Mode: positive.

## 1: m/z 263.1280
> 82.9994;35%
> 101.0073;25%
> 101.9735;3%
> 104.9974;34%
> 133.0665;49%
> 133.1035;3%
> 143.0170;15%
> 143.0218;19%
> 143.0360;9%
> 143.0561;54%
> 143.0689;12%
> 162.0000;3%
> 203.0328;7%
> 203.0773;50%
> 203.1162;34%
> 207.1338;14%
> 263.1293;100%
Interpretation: Ion formula probably C15H19O4+. A better scan would help confirm this. Much of the strong signal is not assigned to this ion. Observed at 0.7 min.

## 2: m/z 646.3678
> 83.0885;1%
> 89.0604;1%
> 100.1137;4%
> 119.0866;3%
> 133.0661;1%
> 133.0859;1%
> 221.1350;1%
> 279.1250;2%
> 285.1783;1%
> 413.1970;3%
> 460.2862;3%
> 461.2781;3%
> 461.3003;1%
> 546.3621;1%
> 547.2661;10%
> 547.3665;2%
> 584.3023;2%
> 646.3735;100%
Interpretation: By mass alone: 119.0866 C9H11+, 89.0604 C4H9O2+. Observed at 1.5 min.

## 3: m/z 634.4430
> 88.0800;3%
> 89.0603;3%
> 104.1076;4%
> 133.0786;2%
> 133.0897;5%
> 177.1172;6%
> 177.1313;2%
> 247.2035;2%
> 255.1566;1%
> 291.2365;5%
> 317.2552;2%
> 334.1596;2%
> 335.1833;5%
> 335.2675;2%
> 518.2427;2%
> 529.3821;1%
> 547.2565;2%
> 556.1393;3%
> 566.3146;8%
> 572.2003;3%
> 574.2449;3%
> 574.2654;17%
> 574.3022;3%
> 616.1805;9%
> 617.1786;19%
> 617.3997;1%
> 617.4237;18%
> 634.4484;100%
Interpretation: By mass alone: 104.1076 C5H14NO+, 89.0603 C4H9O2+. Observed at 1.4 min.

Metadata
Run type: pooled QC
Method: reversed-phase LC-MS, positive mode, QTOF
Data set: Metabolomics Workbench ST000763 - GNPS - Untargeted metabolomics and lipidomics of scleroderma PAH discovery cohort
